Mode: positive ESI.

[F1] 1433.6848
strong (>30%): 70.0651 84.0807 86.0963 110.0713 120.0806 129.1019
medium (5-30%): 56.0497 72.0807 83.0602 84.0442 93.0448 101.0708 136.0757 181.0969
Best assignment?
Small ions: 136.0757 C8H10NO+, 129.1019 C6H13N2O+, 120.0806 C8H10N+, 110.0713 C5H8N3+, 101.0708 C4H9N2O+, 93.0448 C5H5N2+, 86.0963 C5H12N+, 84.0807 C5H10N+, 84.0442 C4H6NO+, 83.0602 C4H7N2+, 72.0807 C4H10N+, 70.0651 C4H8N+, 56.0497 C3H6N+. Possible markers: 120.0806 (phenylalanine immonium), 110.0713 (histidine immonium), 86.0963 (leucine or isoleucine immonium). Eluted at 7.0 min.

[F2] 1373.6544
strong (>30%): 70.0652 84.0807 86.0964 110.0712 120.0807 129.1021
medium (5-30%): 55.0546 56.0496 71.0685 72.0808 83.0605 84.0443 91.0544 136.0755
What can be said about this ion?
Small ions: 136.0755 C8H10NO+, 129.1021 C6H13N2O+, 120.0807 C8H10N+, 110.0712 C5H8N3+, 91.0544 C7H7+, 86.0964 C5H12N+, 84.0807 C5H10N+, 84.0443 C4H6NO+, 83.0605 C4H7N2+, 72.0808 C4H10N+, 70.0652 C4H8N+, 56.0496 C3H6N+, 55.0546 C4H7+. Possible markers: 136.0755 (tyrosine immonium), 120.0807 (phenylalanine immonium), 110.0712 (histidine immonium). Eluted at 7.0 min.

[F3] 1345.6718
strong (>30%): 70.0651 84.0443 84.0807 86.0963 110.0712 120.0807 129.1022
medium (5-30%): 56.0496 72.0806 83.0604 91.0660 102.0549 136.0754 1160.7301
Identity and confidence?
Small ions: 136.0754 C8H10NO+, 129.1022 C6H13N2O+, 120.0807 C8H10N+, 110.0712 C5H8N3+, 102.0549 C4H8NO2+, 86.0963 C5H12N+, 84.0807 C5H10N+, 84.0443 C4H6NO+, 83.0604 C4H7N2+, 72.0806 C4H10N+, 70.0651 C4H8N+, 56.0496 C3H6N+. Possible markers: 136.0754 (tyrosine immonium), 120.0807 (phenylalanine immonium), 110.0712 (histidine immonium). Eluted at 7.1 min.

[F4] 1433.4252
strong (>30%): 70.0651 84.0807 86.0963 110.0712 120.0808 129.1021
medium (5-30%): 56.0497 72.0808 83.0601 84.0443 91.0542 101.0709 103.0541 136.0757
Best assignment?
Small ions: 136.0757 C8H10NO+, 129.1021 C6H13N2O+, 120.0808 C8H10N+, 110.0712 C5H8N3+, 103.0541 C8H7+, 101.0709 C4H9N2O+, 91.0542 C7H7+, 86.0963 C5H12N+, 84.0807 C5H10N+, 84.0443 C4H6NO+, 83.0601 C4H7N2+, 72.0808 C4H10N+, 70.0651 C4H8N+, 56.0497 C3H6N+. Possible markers: 136.0757 (tyrosine immonium), 120.0808 (phenylalanine immonium), 110.0712 (histidine immonium). Eluted at 7.1 min.

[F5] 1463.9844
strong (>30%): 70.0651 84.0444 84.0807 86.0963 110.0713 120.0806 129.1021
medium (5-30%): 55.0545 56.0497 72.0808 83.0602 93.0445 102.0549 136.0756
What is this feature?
Small ions: 136.0756 C8H10NO+, 129.1021 C6H13N2O+, 120.0806 C8H10N+, 110.0713 C5H8N3+, 102.0549 C4H8NO2+, 93.0445 C5H5N2+, 86.0963 C5H12N+, 84.0807 C5H10N+, 84.0444 C4H6NO+, 83.0602 C4H7N2+, 72.0808 C4H10N+, 70.0651 C4H8N+, 56.0497 C3H6N+, 55.0545 C4H7+. Possible markers: 136.0756 (tyrosine immonium), 120.0806 (phenylalanine immonium), 110.0713 (histidine immonium). Eluted at 7.1 min.

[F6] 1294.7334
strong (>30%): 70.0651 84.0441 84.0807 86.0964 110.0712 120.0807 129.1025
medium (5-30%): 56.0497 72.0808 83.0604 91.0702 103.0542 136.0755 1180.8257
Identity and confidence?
Small ions: 136.0755 C8H10NO+, 129.1025 C6H13N2O+, 120.0807 C8H10N+, 110.0712 C5H8N3+, 103.0542 C8H7+, 86.0964 C5H12N+, 84.0807 C5H10N+, 84.0441 C4H6NO+, 83.0604 C4H7N2+, 72.0808 C4H10N+, 70.0651 C4H8N+, 56.0497 C3H6N+. Possible markers: 120.0807 (phenylalanine immonium), 110.0712 (histidine immonium), 86.0964 (leucine or isoleucine immonium). Eluted at 7.1 min.

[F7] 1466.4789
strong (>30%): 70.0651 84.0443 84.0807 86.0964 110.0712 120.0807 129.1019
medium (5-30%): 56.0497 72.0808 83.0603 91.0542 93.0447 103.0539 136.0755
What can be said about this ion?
Small ions: 136.0755 C8H10NO+, 129.1019 C6H13N2O+, 120.0807 C8H10N+, 110.0712 C5H8N3+, 103.0539 C8H7+, 93.0447 C5H5N2+, 91.0542 C7H7+, 86.0964 C5H12N+, 84.0807 C5H10N+, 84.0443 C4H6NO+, 83.0603 C4H7N2+, 72.0808 C4H10N+, 70.0651 C4H8N+, 56.0497 C3H6N+. Possible markers: 136.0755 (tyrosine immonium), 120.0807 (phenylalanine immonium), 110.0712 (histidine immonium). Eluted at 7.1 min.

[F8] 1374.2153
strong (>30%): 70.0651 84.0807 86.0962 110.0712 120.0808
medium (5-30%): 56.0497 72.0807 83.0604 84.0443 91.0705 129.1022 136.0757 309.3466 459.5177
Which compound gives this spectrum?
Small ions: 136.0757 C8H10NO+, 129.1022 C6H13N2O+, 120.0808 C8H10N+, 110.0712 C5H8N3+, 86.0962 C5H12N+, 84.0807 C5H10N+, 84.0443 C4H6NO+, 83.0604 C4H7N2+, 72.0807 C4H10N+, 70.0651 C4H8N+, 56.0497 C3H6N+. Possible markers: 136.0757 (tyrosine immonium), 120.0808 (phenylalanine immonium), 110.0712 (histidine immonium). Eluted at 7.1 min.

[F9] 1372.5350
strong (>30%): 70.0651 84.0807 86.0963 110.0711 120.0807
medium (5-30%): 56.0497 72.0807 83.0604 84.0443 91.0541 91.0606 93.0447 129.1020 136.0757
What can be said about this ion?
Small ions: 136.0757 C8H10NO+, 129.1020 C6H13N2O+, 120.0807 C8H10N+, 110.0711 C5H8N3+, 93.0447 C5H5N2+, 91.0541 C7H7+, 86.0963 C5H12N+, 84.0807 C5H10N+, 84.0443 C4H6NO+, 83.0604 C4H7N2+, 72.0807 C4H10N+, 70.0651 C4H8N+, 56.0497 C3H6N+. Possible markers: 136.0757 (tyrosine immonium), 120.0807 (phenylalanine immonium), 110.0711 (histidine immonium). Eluted at 7.2 min.

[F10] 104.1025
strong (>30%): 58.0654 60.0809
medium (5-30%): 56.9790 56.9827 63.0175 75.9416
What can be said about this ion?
No annotation. Eluted at 7.4 min.

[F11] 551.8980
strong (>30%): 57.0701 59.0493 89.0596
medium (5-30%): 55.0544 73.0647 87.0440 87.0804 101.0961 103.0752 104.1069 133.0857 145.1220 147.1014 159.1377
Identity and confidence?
Small ions: 159.1377 C9H19O2+, 147.1014 C7H15O3+, 145.1220 C8H17O2+, 133.0857 C6H13O3+, 104.1069 C5H14NO+, 103.0752 C5H11O2+, 101.0961 C6H13O+, 89.0596 C4H9O2+, 87.0804 C5H11O+, 87.0440 C4H7O2+, 73.0647 C4H9O+, 59.0493 C3H7O+, 57.0701 C4H9+, 55.0544 C4H7+. Possible markers: 133.0857 (polyethylene glycol unit), 89.0596 (polyethylene glycol unit). Eluted at 7.4 min.

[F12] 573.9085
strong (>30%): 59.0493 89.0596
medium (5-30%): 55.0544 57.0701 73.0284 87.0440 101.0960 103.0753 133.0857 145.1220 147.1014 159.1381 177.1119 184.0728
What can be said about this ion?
Small ions: 159.1381 C9H19O2+, 147.1014 C7H15O3+, 145.1220 C8H17O2+, 133.0857 C6H13O3+, 103.0753 C5H11O2+, 101.0960 C6H13O+, 89.0596 C4H9O2+, 87.0440 C4H7O2+, 73.0284 C3H5O2+, 59.0493 C3H7O+, 57.0701 C4H9+, 55.0544 C4H7+. Possible markers: 133.0857 (polyethylene glycol unit), 89.0596 (polyethylene glycol unit). Eluted at 7.4 min.

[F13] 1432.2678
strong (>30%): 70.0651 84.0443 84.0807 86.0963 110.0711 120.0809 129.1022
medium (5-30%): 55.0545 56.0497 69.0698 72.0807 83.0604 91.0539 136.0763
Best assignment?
Small ions: 129.1022 C6H13N2O+, 120.0809 C8H10N+, 110.0711 C5H8N3+, 91.0539 C7H7+, 86.0963 C5H12N+, 84.0807 C5H10N+, 84.0443 C4H6NO+, 83.0604 C4H7N2+, 72.0807 C4H10N+, 70.0651 C4H8N+, 69.0698 C5H9+, 56.0497 C3H6N+, 55.0545 C4H7+. Possible markers: 120.0809 (phenylalanine immonium), 110.0711 (histidine immonium), 84.0807 (lysine or pipecolate immonium). Eluted at 7.7 min.

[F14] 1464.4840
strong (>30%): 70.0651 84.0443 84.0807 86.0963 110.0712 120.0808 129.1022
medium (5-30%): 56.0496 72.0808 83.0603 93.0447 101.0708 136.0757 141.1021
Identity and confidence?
Small ions: 141.1021 C7H13N2O+, 136.0757 C8H10NO+, 129.1022 C6H13N2O+, 120.0808 C8H10N+, 110.0712 C5H8N3+, 101.0708 C4H9N2O+, 93.0447 C5H5N2+, 86.0963 C5H12N+, 84.0807 C5H10N+, 84.0443 C4H6NO+, 83.0603 C4H7N2+, 72.0808 C4H10N+, 70.0651 C4H8N+, 56.0496 C3H6N+. Possible markers: 136.0757 (tyrosine immonium), 120.0808 (phenylalanine immonium), 110.0712 (histidine immonium). Eluted at 7.9 min.

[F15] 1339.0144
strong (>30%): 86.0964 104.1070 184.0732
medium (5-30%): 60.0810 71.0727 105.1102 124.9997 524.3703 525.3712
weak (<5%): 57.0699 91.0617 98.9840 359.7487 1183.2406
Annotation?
Small ions: 104.1070 C5H14NO+, 86.0964 C5H12N+, 60.0810 C3H10N+. Possible markers: 104.1070 (choline). Eluted at 8.2 min.

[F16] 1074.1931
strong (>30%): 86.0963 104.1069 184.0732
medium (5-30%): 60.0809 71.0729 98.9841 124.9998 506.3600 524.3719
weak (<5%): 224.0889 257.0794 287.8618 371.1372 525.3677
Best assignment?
Small ions: 104.1069 C5H14NO+, 86.0963 C5H12N+, 60.0809 C3H10N+. Possible markers: 104.1069 (choline). Eluted at 8.2 min.

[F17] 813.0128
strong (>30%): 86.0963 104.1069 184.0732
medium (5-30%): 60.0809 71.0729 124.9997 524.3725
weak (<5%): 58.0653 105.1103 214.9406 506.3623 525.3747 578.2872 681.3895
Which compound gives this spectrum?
Small ions: 104.1069 C5H14NO+, 86.0963 C5H12N+, 60.0809 C3H10N+. Possible markers: 104.1069 (choline). Eluted at 8.3 min.

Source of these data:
Organism or sample type: Mus musculus
Mass spectrometer: Q Exactive
Material: blood serum
Genotype: Baat knockout
Extract: 70% methanol
Study: BAAT knockout mouse metabolome
